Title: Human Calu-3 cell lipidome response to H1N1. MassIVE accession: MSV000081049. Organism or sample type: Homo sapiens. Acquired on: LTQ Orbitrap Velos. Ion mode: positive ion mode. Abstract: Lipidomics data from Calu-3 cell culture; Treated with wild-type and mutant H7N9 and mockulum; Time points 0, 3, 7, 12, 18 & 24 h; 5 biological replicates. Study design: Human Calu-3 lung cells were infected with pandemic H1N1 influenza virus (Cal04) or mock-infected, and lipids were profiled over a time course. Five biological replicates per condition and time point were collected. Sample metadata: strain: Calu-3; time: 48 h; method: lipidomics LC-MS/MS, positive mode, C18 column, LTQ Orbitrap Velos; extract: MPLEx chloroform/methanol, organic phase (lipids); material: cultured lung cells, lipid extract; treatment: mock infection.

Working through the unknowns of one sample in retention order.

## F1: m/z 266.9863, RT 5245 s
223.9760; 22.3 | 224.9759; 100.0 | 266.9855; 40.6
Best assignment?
Likely inorganic or metal-containing ion. Estimated probability 0.80.

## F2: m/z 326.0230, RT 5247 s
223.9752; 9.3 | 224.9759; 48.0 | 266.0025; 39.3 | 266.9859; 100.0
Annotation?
Likely inorganic or metal-containing ion. Estimated probability 0.80.

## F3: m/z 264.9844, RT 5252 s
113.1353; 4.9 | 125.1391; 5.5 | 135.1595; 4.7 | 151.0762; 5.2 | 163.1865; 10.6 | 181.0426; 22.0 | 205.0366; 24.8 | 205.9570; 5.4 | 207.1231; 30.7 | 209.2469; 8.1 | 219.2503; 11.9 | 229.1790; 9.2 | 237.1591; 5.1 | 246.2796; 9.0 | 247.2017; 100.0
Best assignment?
Likely inorganic or metal-containing ion. This scan alone may not settle the call. Estimated probability 0.78.

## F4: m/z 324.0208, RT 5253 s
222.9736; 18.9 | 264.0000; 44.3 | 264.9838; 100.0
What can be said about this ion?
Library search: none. Ranked ion formulas (unconfirmed): C10H14NO7S2+, score 0.27. Precursor loses C2H4O2 to 264.0000.

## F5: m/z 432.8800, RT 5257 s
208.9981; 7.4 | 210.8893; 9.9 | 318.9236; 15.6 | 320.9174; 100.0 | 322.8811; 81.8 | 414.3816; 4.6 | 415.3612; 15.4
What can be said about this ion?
Likely inorganic or metal-containing ion. Estimated probability 0.80.

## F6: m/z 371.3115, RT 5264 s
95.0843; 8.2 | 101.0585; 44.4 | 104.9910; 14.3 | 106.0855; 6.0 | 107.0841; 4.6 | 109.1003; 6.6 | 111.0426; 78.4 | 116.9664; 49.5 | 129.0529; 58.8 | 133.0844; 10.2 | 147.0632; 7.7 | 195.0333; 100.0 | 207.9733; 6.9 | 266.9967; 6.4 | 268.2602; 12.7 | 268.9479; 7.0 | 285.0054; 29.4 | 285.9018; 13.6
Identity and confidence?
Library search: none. Formula: undetermined. Small ions: 109.1003 C8H13+, 106.0855 C4H12NO2+.

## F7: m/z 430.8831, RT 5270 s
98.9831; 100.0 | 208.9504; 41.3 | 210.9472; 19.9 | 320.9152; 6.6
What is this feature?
Likely inorganic or metal-containing ion. Estimated probability 0.80.

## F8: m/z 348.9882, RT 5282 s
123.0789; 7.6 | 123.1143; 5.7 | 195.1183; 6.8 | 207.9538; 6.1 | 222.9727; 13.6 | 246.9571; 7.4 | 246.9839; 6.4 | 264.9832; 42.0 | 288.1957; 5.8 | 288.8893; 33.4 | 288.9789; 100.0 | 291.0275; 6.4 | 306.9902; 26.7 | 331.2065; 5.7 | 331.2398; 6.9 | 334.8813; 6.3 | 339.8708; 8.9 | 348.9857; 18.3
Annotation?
Likely inorganic or metal-containing ion. Estimated probability 0.80.

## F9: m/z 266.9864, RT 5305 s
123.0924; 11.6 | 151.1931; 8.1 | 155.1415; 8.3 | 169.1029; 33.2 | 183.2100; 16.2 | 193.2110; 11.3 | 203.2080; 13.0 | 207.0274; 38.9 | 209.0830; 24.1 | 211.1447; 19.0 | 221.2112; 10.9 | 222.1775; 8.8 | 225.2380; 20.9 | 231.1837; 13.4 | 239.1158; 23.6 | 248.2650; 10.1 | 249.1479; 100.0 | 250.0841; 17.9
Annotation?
Likely inorganic or metal-containing ion. This scan alone may not settle the call. Estimated probability 0.78.

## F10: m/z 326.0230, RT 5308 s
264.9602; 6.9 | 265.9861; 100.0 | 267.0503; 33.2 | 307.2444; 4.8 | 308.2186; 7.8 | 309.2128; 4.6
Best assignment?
Likely inorganic or metal-containing ion. This scan alone may not settle the call. Estimated probability 0.78.

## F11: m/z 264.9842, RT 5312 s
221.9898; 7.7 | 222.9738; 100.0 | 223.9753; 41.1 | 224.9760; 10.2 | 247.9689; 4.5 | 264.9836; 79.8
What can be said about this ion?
Likely inorganic or metal-containing ion. Estimated probability 0.80.

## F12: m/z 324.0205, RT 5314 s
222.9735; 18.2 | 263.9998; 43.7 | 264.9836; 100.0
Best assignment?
Likely inorganic or metal-containing ion. This scan alone may not settle the call. Estimated probability 0.74.

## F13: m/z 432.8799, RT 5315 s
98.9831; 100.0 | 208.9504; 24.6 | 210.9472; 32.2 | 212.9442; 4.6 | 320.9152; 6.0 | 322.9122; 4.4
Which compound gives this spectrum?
Likely inorganic or metal-containing ion. Estimated probability 0.80.

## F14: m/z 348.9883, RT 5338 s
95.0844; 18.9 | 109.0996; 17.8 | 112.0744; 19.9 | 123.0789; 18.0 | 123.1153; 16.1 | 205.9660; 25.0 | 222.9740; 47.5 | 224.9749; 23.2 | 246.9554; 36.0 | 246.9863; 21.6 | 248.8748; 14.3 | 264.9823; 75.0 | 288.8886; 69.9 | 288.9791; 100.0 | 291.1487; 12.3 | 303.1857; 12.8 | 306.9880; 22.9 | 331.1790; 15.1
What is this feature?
Likely inorganic or metal-containing ion. Estimated probability 0.80.

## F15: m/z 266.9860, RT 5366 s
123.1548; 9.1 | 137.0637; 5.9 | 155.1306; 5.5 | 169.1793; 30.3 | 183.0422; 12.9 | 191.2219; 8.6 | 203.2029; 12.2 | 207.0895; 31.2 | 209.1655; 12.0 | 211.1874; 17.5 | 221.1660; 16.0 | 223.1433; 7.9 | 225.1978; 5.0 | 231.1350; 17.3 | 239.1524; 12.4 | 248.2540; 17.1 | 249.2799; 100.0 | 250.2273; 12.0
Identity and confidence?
Likely inorganic or metal-containing ion. This scan alone may not settle the call. Estimated probability 0.78.

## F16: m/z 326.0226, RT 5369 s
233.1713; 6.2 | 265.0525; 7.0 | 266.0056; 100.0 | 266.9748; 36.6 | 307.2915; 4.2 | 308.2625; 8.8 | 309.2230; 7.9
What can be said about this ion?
Likely inorganic or metal-containing ion. This scan alone may not settle the call. Estimated probability 0.78.

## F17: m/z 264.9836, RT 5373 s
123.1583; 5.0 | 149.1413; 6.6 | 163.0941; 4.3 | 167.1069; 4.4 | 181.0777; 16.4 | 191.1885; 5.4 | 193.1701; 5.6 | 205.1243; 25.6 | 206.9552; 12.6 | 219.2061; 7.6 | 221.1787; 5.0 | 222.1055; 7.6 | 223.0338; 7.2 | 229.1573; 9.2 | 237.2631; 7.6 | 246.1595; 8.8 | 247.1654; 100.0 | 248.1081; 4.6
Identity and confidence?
Likely inorganic or metal-containing ion. This scan alone may not settle the call. Estimated probability 0.78.

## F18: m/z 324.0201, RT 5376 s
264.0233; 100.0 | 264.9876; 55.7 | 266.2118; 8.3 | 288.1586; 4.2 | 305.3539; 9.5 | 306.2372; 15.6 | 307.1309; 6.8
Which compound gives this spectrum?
Likely inorganic or metal-containing ion. This scan alone may not settle the call. Estimated probability 0.74.

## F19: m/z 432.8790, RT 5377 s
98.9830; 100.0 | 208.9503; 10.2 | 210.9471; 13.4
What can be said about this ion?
Likely inorganic or metal-containing ion. Estimated probability 0.80.

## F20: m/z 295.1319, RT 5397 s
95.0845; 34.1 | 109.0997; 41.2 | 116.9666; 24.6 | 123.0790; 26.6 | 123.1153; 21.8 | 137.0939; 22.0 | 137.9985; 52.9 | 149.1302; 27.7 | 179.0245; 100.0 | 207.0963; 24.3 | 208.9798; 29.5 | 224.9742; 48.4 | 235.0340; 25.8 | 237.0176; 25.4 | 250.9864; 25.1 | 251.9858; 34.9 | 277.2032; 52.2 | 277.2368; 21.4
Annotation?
Tentative composition C19H19O3+. This scan alone may not settle the call.
